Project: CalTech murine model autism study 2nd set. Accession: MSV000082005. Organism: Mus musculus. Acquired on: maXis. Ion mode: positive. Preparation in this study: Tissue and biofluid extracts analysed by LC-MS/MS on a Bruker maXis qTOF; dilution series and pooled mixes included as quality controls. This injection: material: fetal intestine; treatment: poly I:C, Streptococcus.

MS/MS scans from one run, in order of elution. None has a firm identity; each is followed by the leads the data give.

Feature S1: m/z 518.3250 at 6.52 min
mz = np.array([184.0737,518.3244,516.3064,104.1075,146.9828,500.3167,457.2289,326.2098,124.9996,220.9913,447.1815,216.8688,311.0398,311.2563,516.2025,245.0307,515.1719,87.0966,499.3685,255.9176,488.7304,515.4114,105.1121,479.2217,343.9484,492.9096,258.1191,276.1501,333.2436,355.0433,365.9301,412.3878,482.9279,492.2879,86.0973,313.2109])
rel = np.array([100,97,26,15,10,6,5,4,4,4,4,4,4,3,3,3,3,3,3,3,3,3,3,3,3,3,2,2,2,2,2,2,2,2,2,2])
ion = ["C5H15NO4P+","C26H49NO7P+ precursor","","C5H14NO+","","","","C14H33NO5P+","C2H6O4P+","","","","","","","","","","","","","","","","","","","","","","","","","","",""]
Call: Tentatively the lipid LPC 18:3 (C26H48NO7P, [M+H]+). A better scan would help confirm this.

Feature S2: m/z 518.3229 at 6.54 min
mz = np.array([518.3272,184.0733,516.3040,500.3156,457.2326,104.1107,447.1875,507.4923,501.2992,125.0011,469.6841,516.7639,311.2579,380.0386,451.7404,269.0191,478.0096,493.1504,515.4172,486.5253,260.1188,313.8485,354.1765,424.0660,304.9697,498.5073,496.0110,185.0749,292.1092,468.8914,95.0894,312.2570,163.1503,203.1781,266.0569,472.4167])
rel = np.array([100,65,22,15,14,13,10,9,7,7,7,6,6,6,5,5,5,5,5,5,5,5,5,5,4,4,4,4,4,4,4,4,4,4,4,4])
ion = ["C26H49NO7P+ precursor","C5H15NO4P+","","C26H47NO6P+ (H2O lost)","","","","","C26H46O7P+ (NH3 lost)","","","","C19H35O3+","","","","","","","","","","","","","","","","","","","","","","",""]
Call: Tentatively the lipid LPC 18:3 (C26H48NO7P, [M+H]+). A better scan would help confirm this.

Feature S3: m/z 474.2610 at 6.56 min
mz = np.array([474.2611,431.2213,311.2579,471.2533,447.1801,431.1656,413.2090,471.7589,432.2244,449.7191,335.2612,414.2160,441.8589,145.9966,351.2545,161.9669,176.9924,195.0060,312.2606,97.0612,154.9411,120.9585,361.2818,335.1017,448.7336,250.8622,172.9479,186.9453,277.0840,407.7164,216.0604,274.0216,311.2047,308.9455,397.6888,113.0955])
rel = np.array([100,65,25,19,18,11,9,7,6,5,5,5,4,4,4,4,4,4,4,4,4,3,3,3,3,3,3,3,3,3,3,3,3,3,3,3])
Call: The ion is C21H42NNaO7P+. A better scan would help confirm this.

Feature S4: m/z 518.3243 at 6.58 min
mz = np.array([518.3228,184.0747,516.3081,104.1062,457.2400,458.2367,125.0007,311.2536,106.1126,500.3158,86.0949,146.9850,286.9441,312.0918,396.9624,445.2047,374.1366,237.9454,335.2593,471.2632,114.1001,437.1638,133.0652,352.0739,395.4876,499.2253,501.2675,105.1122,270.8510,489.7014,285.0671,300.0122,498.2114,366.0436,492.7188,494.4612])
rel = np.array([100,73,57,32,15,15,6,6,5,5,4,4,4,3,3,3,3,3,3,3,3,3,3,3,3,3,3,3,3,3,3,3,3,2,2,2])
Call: The ion is C26H49NO7P+. A better scan would help confirm this.

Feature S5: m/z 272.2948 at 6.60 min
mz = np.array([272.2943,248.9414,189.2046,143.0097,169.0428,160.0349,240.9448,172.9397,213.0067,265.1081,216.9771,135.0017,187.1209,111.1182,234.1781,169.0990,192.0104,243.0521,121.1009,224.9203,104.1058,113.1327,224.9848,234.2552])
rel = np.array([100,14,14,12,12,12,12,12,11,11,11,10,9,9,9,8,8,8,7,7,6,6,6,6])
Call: Ion formula probably C17H38NO+. May be an in-source fragment. Much of the strong signal is not assigned to this ion.

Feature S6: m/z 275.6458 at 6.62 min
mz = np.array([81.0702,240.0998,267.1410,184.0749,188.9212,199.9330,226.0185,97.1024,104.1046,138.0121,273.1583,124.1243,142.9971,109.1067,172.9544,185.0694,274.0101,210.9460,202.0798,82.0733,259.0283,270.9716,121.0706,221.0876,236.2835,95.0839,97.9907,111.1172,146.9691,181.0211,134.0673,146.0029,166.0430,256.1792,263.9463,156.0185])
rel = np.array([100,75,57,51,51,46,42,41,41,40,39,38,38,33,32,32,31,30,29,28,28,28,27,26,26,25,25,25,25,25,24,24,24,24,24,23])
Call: No formula scored well. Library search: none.

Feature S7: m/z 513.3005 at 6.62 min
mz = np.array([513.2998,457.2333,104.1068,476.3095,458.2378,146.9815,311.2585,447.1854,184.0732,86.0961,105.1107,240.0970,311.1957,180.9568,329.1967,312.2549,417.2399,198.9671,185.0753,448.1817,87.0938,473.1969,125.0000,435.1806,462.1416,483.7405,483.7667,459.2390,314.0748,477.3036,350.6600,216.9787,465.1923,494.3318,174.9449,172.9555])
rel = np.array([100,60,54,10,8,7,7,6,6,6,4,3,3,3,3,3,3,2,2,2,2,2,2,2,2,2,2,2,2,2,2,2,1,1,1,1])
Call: By mass alone: 104.1068 C5H14NO+, 86.0961 C5H12N+. Often a marker: 104.1068 (choline); isomers are possible. No formula scored well. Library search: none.

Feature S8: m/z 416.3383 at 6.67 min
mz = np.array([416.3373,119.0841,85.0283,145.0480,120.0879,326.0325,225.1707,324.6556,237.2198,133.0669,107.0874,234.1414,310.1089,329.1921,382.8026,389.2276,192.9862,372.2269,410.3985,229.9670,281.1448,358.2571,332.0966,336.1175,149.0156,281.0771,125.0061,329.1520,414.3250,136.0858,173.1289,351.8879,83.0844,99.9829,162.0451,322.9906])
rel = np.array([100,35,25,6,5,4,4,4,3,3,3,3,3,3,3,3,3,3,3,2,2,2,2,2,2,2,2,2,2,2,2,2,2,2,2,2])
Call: By mass alone: 173.1289 C8H17N2O2+, 85.0283 C4H5O2+. No formula scored well. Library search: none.

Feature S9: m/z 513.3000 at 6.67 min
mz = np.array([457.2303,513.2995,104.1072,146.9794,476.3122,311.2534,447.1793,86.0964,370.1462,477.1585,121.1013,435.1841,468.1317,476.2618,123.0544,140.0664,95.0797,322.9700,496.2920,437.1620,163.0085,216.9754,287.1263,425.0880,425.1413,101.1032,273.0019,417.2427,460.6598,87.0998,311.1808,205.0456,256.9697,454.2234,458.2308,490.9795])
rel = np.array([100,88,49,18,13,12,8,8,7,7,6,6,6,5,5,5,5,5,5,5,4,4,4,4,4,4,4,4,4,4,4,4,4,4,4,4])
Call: By mass alone: 121.1013 C9H13+, 104.1072 C5H14NO+, 86.0964 C5H12N+. Often a marker: 104.1072 (choline); isomers are possible. No formula scored well. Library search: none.

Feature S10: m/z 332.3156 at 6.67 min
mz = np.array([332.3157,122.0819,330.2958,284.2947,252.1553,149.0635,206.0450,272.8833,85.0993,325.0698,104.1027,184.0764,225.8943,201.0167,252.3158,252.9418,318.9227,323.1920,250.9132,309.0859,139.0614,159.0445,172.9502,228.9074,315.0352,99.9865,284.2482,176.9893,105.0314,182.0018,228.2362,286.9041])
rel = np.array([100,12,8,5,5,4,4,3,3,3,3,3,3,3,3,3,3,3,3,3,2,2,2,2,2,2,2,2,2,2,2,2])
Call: Ion formula probably C19H42NO3+. A better scan would help confirm this.

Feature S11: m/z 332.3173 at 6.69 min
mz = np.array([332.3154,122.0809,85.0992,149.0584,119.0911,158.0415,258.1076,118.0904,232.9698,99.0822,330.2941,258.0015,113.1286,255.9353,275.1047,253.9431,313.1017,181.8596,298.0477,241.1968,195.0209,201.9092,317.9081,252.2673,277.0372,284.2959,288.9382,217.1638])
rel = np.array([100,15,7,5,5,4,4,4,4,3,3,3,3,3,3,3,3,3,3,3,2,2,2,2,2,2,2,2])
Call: Ion formula probably C19H42NO3+. A better scan would help confirm this.

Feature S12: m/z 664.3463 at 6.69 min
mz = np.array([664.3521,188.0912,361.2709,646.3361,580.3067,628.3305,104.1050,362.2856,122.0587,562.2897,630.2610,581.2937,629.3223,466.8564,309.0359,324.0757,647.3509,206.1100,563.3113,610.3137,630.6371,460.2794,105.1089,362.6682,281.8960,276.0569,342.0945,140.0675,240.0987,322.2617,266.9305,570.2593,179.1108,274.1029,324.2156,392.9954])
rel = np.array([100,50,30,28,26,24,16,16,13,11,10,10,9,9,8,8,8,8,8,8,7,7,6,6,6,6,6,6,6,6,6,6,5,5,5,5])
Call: Neutral losses: H2O to 646.3361, 3 H2O to 610.3137. No formula scored well. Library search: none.

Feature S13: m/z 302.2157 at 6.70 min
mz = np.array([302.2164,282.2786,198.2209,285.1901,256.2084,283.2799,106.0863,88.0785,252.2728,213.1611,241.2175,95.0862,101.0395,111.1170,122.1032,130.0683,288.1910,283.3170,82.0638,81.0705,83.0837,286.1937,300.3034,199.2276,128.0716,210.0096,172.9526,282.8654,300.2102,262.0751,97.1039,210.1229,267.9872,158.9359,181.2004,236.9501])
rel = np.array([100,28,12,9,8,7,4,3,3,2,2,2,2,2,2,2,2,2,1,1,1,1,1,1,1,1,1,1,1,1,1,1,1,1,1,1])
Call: Ion formula probably C16H32NO2S+.

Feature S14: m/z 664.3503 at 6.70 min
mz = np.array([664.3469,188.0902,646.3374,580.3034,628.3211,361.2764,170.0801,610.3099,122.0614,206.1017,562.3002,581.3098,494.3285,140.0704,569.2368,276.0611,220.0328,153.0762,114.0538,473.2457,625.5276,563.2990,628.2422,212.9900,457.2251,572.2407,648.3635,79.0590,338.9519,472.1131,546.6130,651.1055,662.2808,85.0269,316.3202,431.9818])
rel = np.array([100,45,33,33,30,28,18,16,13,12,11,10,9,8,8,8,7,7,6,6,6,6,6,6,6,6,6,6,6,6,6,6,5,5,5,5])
ion = ["C39H46N5O5+ precursor","","C39H44N5O4+ (H2O lost)","C35H40N4O4+•","","C26H35N+•","C6H10N4O2+•","","","","","","","C7H10NO2+","","C12H10N3O5+","","C5H13O5+","","C29H33N2O4+","","","","","C27H29N4O3+","","","","","","","","","","",""]
Call: Ion formula probably C39H46N5O5+.

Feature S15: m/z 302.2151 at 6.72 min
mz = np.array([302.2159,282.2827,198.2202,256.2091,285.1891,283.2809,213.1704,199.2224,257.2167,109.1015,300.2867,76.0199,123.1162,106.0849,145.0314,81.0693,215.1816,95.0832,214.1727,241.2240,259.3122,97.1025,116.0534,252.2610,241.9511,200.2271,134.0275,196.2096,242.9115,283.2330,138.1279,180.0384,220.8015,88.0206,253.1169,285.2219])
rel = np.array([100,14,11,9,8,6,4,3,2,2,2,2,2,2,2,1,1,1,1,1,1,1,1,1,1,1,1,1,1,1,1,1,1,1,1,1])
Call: Ion formula probably C16H32NO2S+.

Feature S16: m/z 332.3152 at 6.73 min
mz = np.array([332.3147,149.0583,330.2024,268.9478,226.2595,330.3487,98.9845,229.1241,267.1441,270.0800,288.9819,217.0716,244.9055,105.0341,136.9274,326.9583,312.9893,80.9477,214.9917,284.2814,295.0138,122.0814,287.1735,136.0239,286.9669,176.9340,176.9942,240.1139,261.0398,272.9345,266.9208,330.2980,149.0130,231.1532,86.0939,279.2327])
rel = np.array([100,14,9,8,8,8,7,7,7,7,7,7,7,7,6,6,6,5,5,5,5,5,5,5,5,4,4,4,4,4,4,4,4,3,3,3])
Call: Ion formula probably C19H42NO3+. A better scan would help confirm this.
